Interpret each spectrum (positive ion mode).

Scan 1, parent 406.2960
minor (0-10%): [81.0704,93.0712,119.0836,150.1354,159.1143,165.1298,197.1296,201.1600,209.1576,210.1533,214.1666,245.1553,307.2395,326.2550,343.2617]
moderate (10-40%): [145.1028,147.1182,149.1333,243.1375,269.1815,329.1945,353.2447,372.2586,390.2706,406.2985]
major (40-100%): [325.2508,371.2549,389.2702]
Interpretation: Composition C24H40NO4+; not identified further. A better scan would help confirm this. Elutes at 305 s.

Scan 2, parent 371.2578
minor (0-10%): [119.0832,131.0913,133.1014,135.1165 [C10H15+],148.1200,157.1016 [C12H13+],161.1311,169.0983,187.1490 [C14H19+],211.1513,213.1637 [C16H21+],225.1648 [C17H21+],226.1704,229.1606,243.1329,261.1883,271.1683 [C18H23O2+],335.2320,354.2465]
moderate (10-40%): [145.1022 [C11H13+],197.1299,199.1457,307.2396,326.2569,353.2509]
major (40-100%): [147.1162 [C11H15+],325.2534 [C23H33O+ (CH2O2 lost)],371.2580 [precursor]]
Interpretation: Composition C24H35O3+; not identified further. A better scan would help confirm this. (p = 0.97). Elutes at 307 s.

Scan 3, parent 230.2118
minor (0-10%): [86.0602 [C4H8NO+],133.1003,151.1085,184.2135,187.0233,202.1894,203.2209,206.9430,213.2036,219.0550]
moderate (10-40%): [202.2174 [C12H28NO+ (CO lost)],212.2013 [C13H26NO+ (H2O lost)]]
major (40-100%): [230.2126 [precursor]]
Interpretation: Ion C13H28NO2+, likely [M+H]+ of C13H27NO2; structure open. A better scan would help confirm this. (p = 0.78). Elutes at 308 s.
Chance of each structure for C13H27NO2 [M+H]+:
CCCCCCCNCCCCCC(=O)O: 0.13
other: 0.87

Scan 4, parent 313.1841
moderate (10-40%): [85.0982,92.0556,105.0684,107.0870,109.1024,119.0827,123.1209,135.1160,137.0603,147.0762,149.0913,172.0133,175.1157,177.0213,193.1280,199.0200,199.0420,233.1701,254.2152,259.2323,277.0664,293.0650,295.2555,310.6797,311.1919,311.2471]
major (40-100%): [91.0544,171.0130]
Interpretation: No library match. No confident formula. Small ions: 149.0913 C5H13N2O3+, 147.0762 C5H11N2O3+, 91.0544 C7H7+. Elutes at 308 s.

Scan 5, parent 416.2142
minor (0-10%): [416.2124 [precursor]]
moderate (10-40%): [120.0884,135.0812 [C9H11O+]]
major (40-100%): [119.0855 [C9H11+]]
Interpretation: Best ion formula, uncertain: C17H30N5O7+. The call may need more than this one scan. (p = 0.55). Elutes at 309 s.

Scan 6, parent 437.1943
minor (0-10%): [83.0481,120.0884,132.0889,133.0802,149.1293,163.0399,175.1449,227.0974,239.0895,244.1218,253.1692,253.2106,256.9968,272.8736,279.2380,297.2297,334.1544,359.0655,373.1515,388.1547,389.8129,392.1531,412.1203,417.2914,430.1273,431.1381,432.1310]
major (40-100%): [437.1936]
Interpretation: Best ion formula, uncertain: C24H30NaO6+. A better scan would help confirm this. Elutes at 310 s.

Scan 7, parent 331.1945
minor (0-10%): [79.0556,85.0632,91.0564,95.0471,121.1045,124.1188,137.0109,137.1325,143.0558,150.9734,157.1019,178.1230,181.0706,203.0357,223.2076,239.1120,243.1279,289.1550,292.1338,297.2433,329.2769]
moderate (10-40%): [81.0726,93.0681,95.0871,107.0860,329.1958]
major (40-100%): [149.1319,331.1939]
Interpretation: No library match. No confident formula. Small ions: 157.1019 C12H13+, 149.1319 C11H17+, 137.1325 C10H17+, 107.0860 C8H11+. Elutes at 310 s.

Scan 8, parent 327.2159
minor (0-10%): [81.0684,107.0468,109.1027,119.0857 [C9H11+],123.1109,125.0954 [C8H13O+],129.0719,133.0869,147.1327,150.1394,217.0943,218.0686,231.1295,239.1174,266.1458,296.2234,322.3354,325.1879,327.2152 [precursor]]
moderate (10-40%): [79.0549 [C6H7+],107.0851 [C8H11+],121.1023,133.1033,190.1679,207.1735 [C14H23O+],325.1561]
major (40-100%): [149.1333 [C11H17+],189.1622]
Interpretation: Best ion formula, uncertain: C18H31O5+. (p = 0.58). Elutes at 310 s.
Chance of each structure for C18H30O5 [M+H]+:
CC(=O)OCC12C(CO)CCCC1C(C)(C)CCC2OC(C)=O: 0.14
other: 0.86

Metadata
Organism or sample type: Homo sapiens
Instrument: maXis
Study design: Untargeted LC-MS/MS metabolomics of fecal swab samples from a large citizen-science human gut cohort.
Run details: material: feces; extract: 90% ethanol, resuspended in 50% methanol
Dataset: AmericanGut3K dataset
